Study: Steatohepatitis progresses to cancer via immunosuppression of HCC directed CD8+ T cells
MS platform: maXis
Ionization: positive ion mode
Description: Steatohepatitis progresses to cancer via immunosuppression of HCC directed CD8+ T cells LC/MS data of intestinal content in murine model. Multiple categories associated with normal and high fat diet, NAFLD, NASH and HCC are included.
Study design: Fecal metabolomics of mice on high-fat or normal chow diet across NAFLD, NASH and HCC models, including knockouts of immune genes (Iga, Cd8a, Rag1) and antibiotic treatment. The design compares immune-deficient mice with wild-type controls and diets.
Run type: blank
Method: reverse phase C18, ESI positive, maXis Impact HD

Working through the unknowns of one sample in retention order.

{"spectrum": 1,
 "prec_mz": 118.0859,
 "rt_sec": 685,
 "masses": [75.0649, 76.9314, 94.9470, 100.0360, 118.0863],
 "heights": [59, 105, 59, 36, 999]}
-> Best ion formula, uncertain: C5H12NO2+.

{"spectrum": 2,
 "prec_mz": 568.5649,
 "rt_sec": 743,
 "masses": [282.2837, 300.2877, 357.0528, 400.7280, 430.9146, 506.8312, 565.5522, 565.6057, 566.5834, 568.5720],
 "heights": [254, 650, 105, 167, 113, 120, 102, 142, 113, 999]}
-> Best ion formula, uncertain: C36H74NO3+.

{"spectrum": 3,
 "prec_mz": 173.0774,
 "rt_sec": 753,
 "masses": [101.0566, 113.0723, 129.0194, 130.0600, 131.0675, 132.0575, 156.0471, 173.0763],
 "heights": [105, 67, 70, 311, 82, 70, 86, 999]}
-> Losses from the precursor: C2H2O to 131.0675. Fragments with one fitting formula: 113.0723 C5H9N2O+.

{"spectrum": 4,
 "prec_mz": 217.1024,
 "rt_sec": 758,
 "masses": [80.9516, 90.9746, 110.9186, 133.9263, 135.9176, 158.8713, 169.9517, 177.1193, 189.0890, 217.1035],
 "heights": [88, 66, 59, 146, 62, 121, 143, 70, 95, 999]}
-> Reads as inorganic or metal-containing ion. This scan alone may not settle the call. Estimated probability 0.68.

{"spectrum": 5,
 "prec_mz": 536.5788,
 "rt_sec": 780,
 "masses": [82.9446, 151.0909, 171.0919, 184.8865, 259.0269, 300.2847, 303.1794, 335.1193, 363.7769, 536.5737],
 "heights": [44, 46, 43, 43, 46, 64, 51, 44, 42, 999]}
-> Best ion formula, uncertain: C36H74NO+. This scan alone may not settle the call.

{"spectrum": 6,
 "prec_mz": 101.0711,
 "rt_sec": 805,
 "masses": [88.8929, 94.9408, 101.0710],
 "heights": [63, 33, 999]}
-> Best ion formula, uncertain: C4H9N2O+. This scan alone may not settle the call.

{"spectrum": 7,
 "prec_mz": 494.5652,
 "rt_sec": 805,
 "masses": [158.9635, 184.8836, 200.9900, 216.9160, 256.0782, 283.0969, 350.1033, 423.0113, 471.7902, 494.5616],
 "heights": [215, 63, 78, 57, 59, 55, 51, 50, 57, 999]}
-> Best ion formula, uncertain: C34H72N+. This scan alone may not settle the call.

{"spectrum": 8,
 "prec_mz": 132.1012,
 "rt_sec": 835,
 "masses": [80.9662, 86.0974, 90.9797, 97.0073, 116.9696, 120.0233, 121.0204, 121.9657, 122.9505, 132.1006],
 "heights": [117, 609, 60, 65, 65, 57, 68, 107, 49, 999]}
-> Likely formula C6H13NO2 ([M+H]+, ion C6H14NO2+). Class: Carboxylic acids and derivatives. Estimated probability 0.87.
Peaks: 132.1006 precursor; 86.0974 C5H12N+ (CH2O2 lost)
Chance of each structure for C6H13NO2 [M+H]+: Leucine, CC(C)CC(N)C(=O)O: 34%; Isoleucine, CCC(C)C(N)C(=O)O: 4%; other: 62%

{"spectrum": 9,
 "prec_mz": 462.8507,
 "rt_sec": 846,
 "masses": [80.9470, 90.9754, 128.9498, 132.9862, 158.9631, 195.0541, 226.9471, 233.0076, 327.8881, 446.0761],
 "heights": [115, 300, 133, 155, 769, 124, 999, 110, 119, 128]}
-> Reads as inorganic or metal-containing ion. This scan alone may not settle the call. Estimated probability 0.64.

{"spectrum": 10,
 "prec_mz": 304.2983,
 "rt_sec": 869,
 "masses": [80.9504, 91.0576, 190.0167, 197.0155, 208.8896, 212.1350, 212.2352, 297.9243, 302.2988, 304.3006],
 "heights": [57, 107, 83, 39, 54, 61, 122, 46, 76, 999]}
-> The ion is C21H38N+.

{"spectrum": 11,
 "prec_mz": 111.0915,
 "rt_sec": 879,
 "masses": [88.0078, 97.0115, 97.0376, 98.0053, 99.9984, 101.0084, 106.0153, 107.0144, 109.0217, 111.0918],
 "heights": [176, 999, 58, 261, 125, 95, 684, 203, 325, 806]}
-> Best ion formula, uncertain: C6H11N2+. This scan alone may not settle the call. Some main peaks are unassigned, so the spectrum may be mixed.

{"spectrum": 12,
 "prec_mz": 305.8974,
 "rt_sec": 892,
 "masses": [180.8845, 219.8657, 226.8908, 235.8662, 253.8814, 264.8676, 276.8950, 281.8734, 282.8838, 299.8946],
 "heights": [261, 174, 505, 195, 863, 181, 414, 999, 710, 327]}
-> Reads as inorganic or metal-containing ion. This scan alone may not settle the call. Estimated probability 0.66.

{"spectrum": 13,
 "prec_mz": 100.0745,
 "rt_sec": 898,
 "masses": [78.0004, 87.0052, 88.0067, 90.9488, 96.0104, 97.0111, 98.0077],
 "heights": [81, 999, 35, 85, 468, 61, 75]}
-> Best ion formula, uncertain: C5H10NO+. This scan alone may not settle the call. Some main peaks are unassigned, so the spectrum may be mixed.

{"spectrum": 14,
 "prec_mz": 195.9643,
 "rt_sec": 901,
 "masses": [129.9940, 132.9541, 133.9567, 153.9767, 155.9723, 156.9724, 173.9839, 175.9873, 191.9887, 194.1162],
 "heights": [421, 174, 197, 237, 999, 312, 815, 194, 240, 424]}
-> Reads as inorganic or metal-containing ion. This scan alone may not settle the call. Estimated probability 0.77.
